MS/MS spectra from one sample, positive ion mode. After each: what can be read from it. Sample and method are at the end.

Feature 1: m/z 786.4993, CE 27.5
67.0551 = 66 [C5H7+];
79.0549 = 61 [C6H7+];
81.0342 = 49 [C5H5O+];
81.0706 = 67 [C6H9+];
91.0548 = 39 [C7H7+];
93.0705 = 71 [C7H9+];
95.0861 = 45 [C7H11+];
105.0703 = 29 [C8H9+];
107.0860 = 36 [C8H11+];
227.1276 = 28 [C12H19O4+];
335.2581 = 100 [C21H35O3+];
427.1967 = 44 [C21H31O9+];
543.3687 = 71;
687.4100 = 53 [C39H59O10+]
C41H72NO13+; most likely C41H68O13 as [M+NH4]+. No structure assigned.

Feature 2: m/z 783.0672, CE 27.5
69.0343 = 32 [C4H5O+];
81.0342 = 64 [C5H5O+];
109.0288 = 19 [C6H5O2+];
217.0132 = 22;
235.0238 = 22 [C11H7O6+];
245.0082 = 20;
247.0237 = 19 [C12H7O6+];
259.0236 = 21 [C13H7O6+];
273.0031 = 17;
275.0186 = 27 [C13H7O7+];
277.0345 = 59 [C13H9O7+];
303.0135 = 100;
337.0190 = 53 [C14H9O10+];
783.0679 = 34 [C34H23O22+ precursor]
C34H23O22+; most likely C34H22O22 as [M+H]+. No structure assigned.

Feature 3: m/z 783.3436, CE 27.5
69.0343 = 14 [C4H5O+];
71.0499 = 24 [C4H7O+];
81.0342 = 22 [C5H5O+];
99.0445 = 20 [C5H7O2+];
105.0703 = 100 [C8H9+];
109.0288 = 13 [C6H5O2+];
127.0392 = 95 [C6H7O3+];
127.1120 = 55 [C8H15O+];
133.1013 = 63 [C10H13+];
161.0962 = 73 [C11H13O+];
163.1120 = 23 [C11H15O+];
179.1066 = 15 [C11H15O2+];
189.0911 = 27 [C12H13O2+];
351.1441 = 49 [C18H23O7+]
Tentative composition C38H55O17+.

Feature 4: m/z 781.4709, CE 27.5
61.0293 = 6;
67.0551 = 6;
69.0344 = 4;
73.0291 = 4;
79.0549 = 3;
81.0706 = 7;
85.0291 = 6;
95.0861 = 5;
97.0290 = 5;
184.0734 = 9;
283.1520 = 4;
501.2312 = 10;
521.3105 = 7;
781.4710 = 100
Low-mass fragments fit 97.0290 C5H5O2+, 95.0861 C7H11+. No confident formula. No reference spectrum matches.

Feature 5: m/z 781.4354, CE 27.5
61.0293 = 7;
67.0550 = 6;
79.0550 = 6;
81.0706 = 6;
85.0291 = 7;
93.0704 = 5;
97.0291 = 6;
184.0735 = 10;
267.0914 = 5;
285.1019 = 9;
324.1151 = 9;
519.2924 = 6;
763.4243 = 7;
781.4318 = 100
Losses from the precursor: H2O to 763.4243. Low-mass fragments fit 93.0704 C7H9+. No confident formula. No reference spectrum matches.

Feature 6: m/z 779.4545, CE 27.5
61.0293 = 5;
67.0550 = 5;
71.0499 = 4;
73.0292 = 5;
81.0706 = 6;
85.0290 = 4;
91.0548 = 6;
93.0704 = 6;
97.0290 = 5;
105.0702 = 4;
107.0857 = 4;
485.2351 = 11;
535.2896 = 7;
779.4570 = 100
Low-mass fragments fit 107.0857 C8H11+, 105.0702 C8H9+, 97.0290 C5H5O2+, 93.0704 C7H9+, 91.0548 C7H7+, 85.0290 C4H5O2+. Commonly read as 91.0548 (benzyl or tropylium), though other structures fit. No confident formula. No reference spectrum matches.

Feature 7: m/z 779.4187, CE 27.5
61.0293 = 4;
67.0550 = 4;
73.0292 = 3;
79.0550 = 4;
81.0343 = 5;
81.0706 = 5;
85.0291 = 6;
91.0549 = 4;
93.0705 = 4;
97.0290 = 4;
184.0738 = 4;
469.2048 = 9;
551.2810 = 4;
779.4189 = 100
Low-mass fragments fit 97.0290 C5H5O2+, 93.0705 C7H9+, 91.0549 C7H7+. Commonly read as 91.0549 (benzyl or tropylium), though other structures fit. No confident formula. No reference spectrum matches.

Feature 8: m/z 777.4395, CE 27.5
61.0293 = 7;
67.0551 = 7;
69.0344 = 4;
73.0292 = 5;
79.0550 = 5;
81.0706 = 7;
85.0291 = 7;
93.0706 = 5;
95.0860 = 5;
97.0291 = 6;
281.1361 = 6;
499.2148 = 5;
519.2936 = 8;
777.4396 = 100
Low-mass fragments fit 95.0860 C7H11+. No confident formula. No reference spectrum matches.

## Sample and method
Species named by the depositors: Punica granatum
MS platform: Q Exactive
Dataset: Reference metabolome of Punica granatum, several tissues, redundant spectra removed
